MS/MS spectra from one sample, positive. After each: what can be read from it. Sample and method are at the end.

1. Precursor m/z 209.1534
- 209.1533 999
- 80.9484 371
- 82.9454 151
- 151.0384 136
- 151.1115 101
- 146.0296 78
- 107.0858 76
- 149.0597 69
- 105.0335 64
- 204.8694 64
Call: Ion formula probably C13H21O2+. This scan alone may not settle the call. tR 131 s.

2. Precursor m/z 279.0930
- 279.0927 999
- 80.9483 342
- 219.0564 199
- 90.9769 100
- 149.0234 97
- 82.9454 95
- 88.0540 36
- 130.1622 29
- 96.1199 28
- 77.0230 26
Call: Ion formula probably C18H16OP+. This scan alone may not settle the call. tR 132 s.

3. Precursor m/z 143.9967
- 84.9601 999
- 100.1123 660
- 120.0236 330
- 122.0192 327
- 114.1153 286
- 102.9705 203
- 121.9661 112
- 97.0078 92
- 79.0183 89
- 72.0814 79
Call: By mass alone: 79.0183 C5H3O+. No formula scored well. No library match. tR 133 s.

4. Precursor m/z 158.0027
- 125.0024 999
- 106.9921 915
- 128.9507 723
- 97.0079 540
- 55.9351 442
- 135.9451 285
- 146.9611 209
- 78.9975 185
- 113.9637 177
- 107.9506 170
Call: Reads as iron adduct ion (FeC5H10O2+). This scan alone may not settle the call. (p = 0.95). tR 133 s.

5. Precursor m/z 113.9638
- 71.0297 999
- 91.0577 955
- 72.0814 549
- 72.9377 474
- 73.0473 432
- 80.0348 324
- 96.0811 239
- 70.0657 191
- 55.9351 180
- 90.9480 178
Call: Reads as iron adduct ion (FeC2H4NO+). This scan alone may not settle the call. (p = 0.95). tR 133 s.

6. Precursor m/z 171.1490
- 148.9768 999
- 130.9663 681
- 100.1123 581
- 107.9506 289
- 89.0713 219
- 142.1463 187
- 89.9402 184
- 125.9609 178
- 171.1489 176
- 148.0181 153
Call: Likely formula C9H18N2O ([M+H]+, ion C9H19N2O+). Some main peaks are unassigned, so the spectrum may be mixed. tR 133 s.

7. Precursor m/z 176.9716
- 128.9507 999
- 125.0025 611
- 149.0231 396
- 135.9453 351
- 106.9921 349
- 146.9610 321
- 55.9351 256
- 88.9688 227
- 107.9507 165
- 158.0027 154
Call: Reads as inorganic or metal-containing ion. (p = 0.80). tR 135 s.

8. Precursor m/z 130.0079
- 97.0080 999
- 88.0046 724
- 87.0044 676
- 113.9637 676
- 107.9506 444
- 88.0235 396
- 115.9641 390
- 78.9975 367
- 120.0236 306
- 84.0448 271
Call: No formula scored well. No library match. tR 137 s.

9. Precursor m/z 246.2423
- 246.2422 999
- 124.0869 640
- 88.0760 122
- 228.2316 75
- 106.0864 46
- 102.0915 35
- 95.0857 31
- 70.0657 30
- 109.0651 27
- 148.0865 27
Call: Ion formula C14H32NO2+; adduct and structure open. tR 139 s.

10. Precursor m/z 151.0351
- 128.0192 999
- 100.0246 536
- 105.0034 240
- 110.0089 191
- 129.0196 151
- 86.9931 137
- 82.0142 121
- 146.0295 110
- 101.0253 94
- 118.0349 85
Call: Reads as magnesium adduct ion (MgC5H7N2O2+). (p = 0.79). tR 141 s.

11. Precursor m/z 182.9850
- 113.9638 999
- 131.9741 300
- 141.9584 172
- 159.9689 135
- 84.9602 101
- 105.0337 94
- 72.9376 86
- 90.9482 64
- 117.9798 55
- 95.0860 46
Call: Reads as inorganic or metal-containing ion. (p = 0.80). tR 141 s.

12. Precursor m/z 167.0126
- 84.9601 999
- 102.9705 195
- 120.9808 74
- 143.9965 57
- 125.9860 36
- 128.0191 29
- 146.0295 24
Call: Reads as inorganic or metal-containing ion. (p = 0.80). tR 142 s.

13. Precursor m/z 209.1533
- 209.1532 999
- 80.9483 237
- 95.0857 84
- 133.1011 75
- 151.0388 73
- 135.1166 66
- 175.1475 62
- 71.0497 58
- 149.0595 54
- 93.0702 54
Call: Ion formula probably C13H21O2+. (p = 0.87). tR 142 s.
Structure candidates for C13H20O2 [M+H]+, most likely first: CC(=O)C=CC12OC1(C)CCCC2(C)C, p=0.34 | Carvyl propionate, C=C(C)C1CC=C(C)C(OC(=O)CC)C1, p=0.08 | none of these, p=0.58
Annotated peaks: 71.0497 C4H7O+ | 93.0702 C7H9+ | 95.0857 C7H11+ | 133.1011 C10H13+ | 209.1532 C13H21O2+ (precursor)

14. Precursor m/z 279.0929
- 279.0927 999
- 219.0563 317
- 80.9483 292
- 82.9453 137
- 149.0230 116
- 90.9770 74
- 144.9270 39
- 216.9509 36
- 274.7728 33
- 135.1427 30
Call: Ion formula probably C18H16OP+. This scan alone may not settle the call. tR 142 s.

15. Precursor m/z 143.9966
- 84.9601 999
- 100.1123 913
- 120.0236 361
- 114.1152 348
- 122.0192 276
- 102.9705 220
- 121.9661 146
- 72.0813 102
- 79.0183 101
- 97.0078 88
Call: By mass alone: 79.0183 C5H3O+. No formula scored well. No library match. tR 143 s.

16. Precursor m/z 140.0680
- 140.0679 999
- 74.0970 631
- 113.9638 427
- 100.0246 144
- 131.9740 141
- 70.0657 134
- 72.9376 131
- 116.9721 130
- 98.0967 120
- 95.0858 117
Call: Ion formula probably C5H11NNaO2+. The call may need more than this one scan. Some main peaks are unassigned, so the spectrum may be mixed. tR 146 s.

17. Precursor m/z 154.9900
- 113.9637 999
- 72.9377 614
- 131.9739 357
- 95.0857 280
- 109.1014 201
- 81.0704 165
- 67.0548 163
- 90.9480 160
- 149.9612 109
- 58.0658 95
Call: Reads as iron adduct ion (FeC4H7N2O+). (p = 0.97). tR 147 s.

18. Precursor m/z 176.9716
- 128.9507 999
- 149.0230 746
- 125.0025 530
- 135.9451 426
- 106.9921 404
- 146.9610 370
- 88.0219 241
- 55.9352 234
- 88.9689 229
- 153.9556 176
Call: Reads as inorganic or metal-containing ion. (p = 0.80). tR 147 s.

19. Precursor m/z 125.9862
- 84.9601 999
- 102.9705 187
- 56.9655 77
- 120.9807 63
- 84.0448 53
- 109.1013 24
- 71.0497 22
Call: Reads as calcium adduct ion (CaC3H4NO2+). (p = 0.65). tR 149 s.

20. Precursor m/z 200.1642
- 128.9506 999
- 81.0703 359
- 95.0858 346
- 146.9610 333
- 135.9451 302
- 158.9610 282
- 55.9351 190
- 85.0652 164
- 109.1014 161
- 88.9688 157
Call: Ion formula probably C11H22NO2+. Some main peaks are unassigned, so the spectrum may be mixed. tR 149 s.

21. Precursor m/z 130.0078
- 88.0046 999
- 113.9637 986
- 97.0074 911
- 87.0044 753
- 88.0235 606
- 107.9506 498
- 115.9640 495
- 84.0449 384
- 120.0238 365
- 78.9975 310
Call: No formula scored well. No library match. tR 149 s.

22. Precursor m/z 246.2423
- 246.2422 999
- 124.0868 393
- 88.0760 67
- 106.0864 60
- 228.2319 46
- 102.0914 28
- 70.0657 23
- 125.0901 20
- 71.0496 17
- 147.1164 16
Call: Ion formula C14H32NO2+; adduct and structure open. tR 149 s.

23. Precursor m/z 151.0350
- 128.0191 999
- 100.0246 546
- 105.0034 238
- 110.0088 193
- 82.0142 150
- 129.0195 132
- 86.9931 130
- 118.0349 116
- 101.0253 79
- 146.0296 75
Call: Reads as magnesium adduct ion (MgC5H7N2O2+). (p = 0.79). tR 151 s.

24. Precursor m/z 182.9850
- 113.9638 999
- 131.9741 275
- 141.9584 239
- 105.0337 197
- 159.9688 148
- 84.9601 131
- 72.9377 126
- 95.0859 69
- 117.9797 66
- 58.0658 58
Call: Reads as inorganic or metal-containing ion. (p = 0.80). tR 152 s.

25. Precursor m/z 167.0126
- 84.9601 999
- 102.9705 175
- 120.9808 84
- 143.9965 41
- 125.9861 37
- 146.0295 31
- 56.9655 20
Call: Reads as inorganic or metal-containing ion. (p = 0.80). tR 152 s.

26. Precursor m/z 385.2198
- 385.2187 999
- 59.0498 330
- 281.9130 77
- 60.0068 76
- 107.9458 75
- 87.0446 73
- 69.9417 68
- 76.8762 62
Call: Likely formula C18H34O7 ([M+Na]+, ion C18H34NaO7+). This ion alone may not settle the call. (p = 0.73). tR 153 s.
Annotated peaks: 59.0498 C3H7O+ | 87.0446 C4H7O2+ | 385.2187 C18H34NaO7+ (precursor)

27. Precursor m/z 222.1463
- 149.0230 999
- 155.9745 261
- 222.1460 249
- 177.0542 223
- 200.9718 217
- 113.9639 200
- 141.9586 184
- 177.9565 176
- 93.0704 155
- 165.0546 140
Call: Ion formula probably C11H21NNaO2+. This ion alone may not settle the call. Some main peaks are unassigned, so the spectrum may be mixed. tR 153 s.

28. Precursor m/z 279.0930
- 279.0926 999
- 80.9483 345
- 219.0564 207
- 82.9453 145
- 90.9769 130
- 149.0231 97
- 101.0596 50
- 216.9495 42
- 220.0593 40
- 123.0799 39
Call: Ion formula C18H16OP+; adduct and structure open. This scan alone may not settle the call. tR 153 s.

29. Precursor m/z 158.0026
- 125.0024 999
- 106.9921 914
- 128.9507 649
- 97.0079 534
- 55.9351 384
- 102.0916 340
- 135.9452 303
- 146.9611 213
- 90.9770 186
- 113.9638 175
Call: No formula scored well. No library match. tR 154 s.

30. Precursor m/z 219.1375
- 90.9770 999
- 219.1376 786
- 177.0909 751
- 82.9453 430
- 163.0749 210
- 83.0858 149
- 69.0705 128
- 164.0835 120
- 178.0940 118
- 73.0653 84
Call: Likely formula C14H18O2 ([M+H]+, ion C14H19O2+). tR 154 s.

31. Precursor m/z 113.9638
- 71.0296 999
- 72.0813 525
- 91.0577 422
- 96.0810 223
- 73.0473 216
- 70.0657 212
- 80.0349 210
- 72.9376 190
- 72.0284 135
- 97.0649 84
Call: No formula scored well. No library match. tR 155 s.

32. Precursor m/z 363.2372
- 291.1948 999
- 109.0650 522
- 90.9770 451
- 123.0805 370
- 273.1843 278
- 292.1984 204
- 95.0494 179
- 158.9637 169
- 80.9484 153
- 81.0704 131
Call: Likely formula C18H34O7 ([M+H]+, ion C18H35O7+). (p = 0.78). tR 155 s.
Annotated peaks: 81.0704 C6H9+ | 95.0494 C6H7O+ | 109.0650 C7H9O+ | 123.0805 C8H11O+ | 273.1843 C18H25O2+ | 291.1948 C18H27O3+

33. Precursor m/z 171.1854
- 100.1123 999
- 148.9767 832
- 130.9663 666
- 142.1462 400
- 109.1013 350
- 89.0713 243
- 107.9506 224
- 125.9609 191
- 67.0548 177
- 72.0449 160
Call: Likely formula C10H22N2 ([M+H]+, ion C10H23N2+). Some main peaks are unassigned, so the spectrum may be mixed. tR 157 s.

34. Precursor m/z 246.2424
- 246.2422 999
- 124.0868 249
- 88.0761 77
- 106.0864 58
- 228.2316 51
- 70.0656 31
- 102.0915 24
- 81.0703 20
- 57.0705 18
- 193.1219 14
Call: Ion formula C14H32NO2+; adduct and structure open. tR 160 s.

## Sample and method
Instrument: Q Exactive
Run type: blank
Dataset: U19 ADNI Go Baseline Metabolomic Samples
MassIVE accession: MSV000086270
